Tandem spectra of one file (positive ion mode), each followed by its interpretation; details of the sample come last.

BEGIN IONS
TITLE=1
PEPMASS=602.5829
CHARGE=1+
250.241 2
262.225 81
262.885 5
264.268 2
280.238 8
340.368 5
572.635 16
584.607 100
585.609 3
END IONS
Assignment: Ion formula C40H76NO2+; adduct and structure open. This scan alone may not settle the call. Some main peaks are unassigned, so the spectrum may be mixed. Eluted at 60.0 min.

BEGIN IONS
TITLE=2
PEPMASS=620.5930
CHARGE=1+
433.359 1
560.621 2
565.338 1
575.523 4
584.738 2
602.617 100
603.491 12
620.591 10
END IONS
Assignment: Likely inorganic or metal-containing ion. Estimated probability 0.65. Eluted at 60.0 min.

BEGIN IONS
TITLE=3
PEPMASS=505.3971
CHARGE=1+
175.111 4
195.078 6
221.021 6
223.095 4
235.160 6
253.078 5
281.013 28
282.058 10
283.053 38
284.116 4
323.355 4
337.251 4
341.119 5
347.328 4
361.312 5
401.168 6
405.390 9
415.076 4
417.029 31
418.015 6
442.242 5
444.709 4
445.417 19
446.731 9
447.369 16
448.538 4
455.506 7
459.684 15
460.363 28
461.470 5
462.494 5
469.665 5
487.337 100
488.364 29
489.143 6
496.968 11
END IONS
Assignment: Likely siloxane background ion. This scan alone may not settle the call. Estimated probability 0.93. Eluted at 60.1 min.

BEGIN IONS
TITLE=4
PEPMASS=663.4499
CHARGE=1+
439.201 14 C26H32O4P+
495.263 100 C30H40O4P+
551.325 63 C34H48O4P+
607.387 15 C38H56O4P+ (C4H8 lost)
663.450 1 C42H64O4P+ (precursor)
END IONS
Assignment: Likely Tris(2,4-di-tert-butylphenyl)phosphate, CC(C)(C)c1ccc(OP(=O)(Oc2ccc(C(C)(C)C)cc2C(C)(C)C)Oc2ccc(C(C)(C)C)cc2C(C)(C)C)c(C(C)(C)C)c1 (C42H63O4P, [M+H]+). Class: Organic phosphoric acids and derivatives. Estimated probability 0.80. Eluted at 60.2 min.
Candidates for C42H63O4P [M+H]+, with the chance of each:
  80% Tris(2,4-di-tert-butylphenyl)phosphate, CC(C)(C)c1ccc(OP(=O)(Oc2ccc(C(C)(C)C)cc2C(C)(C)C)Oc2ccc(C(C)(C)C)cc2C(C)(C)C)c(C(C)(C)C)c1
  4% tris(3,5-ditert-butylphenyl) phosphate, CC(C)(C)c1cc(OP(=O)(Oc2cc(C(C)(C)C)cc(C(C)(C)C)c2)Oc2cc(C(C)(C)C)cc(C(C)(C)C)c2)cc(C(C)(C)C)c1
  16% something else

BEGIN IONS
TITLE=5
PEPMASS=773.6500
184.050 100
185.056 2
632.632 13 C42H82NO2+
649.661 2
650.681 1
675.639 1
714.471 2
731.639 2
755.691 17
END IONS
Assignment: Probably PE-Cer 42:1;O2, C44H89N2O6P, as [M+H]+. Estimated probability 0.86. Eluted at 60.3 min.

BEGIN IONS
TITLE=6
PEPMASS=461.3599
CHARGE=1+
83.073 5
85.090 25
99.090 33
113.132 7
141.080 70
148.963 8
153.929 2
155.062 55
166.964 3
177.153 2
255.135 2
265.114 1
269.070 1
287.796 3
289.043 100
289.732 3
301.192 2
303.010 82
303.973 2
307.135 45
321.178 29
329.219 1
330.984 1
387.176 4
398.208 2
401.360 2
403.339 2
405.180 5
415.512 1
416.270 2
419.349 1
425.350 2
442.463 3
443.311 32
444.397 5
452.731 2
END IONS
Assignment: Ion formula C29H49O4+; adduct and structure open. This scan alone may not settle the call. Some main peaks are unassigned, so the spectrum may be mixed. Eluted at 60.6 min.

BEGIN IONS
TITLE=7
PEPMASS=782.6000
91.054 1
93.070 4
95.085 8 C7H11+
97.101 2
105.069 2
107.085 3
109.101 5 C8H13+
119.085 2
121.101 5 C9H13+
123.116 2
124.999 4
131.085 2
133.100 2
135.116 3
146.981 15
149.132 2
184.072 100 C5H15NO4P+
252.268 2
253.271 1
264.267 15 C18H34N+
265.271 12
266.272 2
282.277 2
294.314 8 C20H40N+
322.345 2
337.271 1
363.288 5 C23H39O3+
390.306 2
391.319 36 C25H43O3+
392.290 8 C20H43NO4P+
393.334 4
419.350 4 C27H47O3+
577.515 5 C37H69O4+
598.548 1
599.495 6
599.550 5
END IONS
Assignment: Tentative composition C45H85NO7P+. Estimated probability 0.77. Eluted at 60.7 min.

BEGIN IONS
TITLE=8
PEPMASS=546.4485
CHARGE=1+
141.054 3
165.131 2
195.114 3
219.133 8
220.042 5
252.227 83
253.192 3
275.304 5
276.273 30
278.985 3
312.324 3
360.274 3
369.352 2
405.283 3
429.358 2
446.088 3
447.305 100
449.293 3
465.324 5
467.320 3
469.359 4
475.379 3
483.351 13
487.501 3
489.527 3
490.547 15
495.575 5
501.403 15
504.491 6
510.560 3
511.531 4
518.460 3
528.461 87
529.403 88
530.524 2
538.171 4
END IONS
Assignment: Tentative composition C34H60NO4+. This scan alone may not settle the call. Some main peaks are unassigned, so the spectrum may be mixed. Eluted at 60.9 min.

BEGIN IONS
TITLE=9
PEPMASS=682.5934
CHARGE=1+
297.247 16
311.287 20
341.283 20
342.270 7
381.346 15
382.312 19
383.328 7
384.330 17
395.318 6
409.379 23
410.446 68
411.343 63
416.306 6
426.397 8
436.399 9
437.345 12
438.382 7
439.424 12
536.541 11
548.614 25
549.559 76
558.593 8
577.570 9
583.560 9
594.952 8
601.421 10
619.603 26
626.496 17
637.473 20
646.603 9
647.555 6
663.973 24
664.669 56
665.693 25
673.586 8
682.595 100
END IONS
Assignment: Tentative composition C41H80NO6+. Eluted at 61.0 min.

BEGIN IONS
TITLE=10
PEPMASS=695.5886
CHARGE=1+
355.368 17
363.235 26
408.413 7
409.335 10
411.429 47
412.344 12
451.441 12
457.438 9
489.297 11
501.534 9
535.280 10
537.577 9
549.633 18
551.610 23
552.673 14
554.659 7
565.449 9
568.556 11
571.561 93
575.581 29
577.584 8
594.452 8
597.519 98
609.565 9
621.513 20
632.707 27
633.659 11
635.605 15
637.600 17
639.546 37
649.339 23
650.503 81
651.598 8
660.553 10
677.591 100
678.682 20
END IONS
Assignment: Likely inorganic or metal-containing ion. Estimated probability 0.65. Eluted at 61.0 min.

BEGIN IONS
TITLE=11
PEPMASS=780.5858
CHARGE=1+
184.002 2
264.208 1
294.306 2
361.267 15
364.211 5
389.298 39
390.262 4 C23H36NO4+
392.279 100 C23H38NO4+
393.193 3
417.306 3
420.291 71
421.126 1
512.334 1
597.593 2
600.577 3
639.600 11
653.662 1
654.724 1
655.740 6
656.766 2
721.465 8
736.614 2
737.565 5
745.623 2
762.631 25
END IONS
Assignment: Tentative composition C45H83NO7P+. Class: Glycerophospholipids. Estimated probability 0.78. Eluted at 61.0 min.

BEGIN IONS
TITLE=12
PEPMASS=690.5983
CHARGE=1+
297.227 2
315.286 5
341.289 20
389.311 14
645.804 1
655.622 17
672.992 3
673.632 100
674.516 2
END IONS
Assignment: Tentative composition C43H80NO5+. This scan alone may not settle the call. Some main peaks are unassigned, so the spectrum may be mixed. Eluted at 61.2 min.

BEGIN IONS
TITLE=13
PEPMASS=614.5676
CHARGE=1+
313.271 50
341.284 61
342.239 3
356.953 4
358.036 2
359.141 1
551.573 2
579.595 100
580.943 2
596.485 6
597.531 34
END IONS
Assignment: Ion formula C37H76NO5+; adduct and structure open. This scan alone may not settle the call. Some main peaks are unassigned, so the spectrum may be mixed. Eluted at 61.3 min.

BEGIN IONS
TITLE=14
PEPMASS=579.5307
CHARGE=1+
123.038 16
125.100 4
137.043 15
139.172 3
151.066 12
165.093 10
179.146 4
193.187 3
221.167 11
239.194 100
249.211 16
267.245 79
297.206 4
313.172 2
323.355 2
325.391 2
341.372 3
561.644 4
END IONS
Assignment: Ion formula C37H71O4+; adduct and structure open. This scan alone may not settle the call. Eluted at 61.3 min.

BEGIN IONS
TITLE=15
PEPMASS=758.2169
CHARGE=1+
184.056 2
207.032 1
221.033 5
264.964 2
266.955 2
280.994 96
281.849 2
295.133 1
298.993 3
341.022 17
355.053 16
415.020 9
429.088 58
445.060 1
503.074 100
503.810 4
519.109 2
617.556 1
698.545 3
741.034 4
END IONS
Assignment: Likely siloxane background ion. This scan alone may not settle the call. Estimated probability 0.93. Eluted at 61.5 min.

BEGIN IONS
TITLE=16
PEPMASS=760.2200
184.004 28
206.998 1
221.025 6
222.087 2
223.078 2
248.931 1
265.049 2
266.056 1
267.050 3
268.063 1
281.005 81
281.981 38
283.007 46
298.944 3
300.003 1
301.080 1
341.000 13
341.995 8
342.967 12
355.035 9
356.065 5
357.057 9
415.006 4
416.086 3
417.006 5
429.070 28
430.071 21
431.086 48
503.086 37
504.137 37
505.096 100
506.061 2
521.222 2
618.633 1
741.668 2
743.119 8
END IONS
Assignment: Likely siloxane background ion. This scan alone may not settle the call. Estimated probability 0.88. Eluted at 61.5 min.

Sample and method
Organism: Mus musculus
Instrument: LTQ Orbitrap Velos
Preparation in this study: MPLEx chloroform/methanol extraction of homogenized lung; lipid (organic) phase analyzed by LC-MS/MS on LTQ Orbitrap Velos, positive mode.
Run details: time: 2 days; material: lung; method: lipidomics LC-MS/MS positive mode, LTQ Orbitrap Velos
Study: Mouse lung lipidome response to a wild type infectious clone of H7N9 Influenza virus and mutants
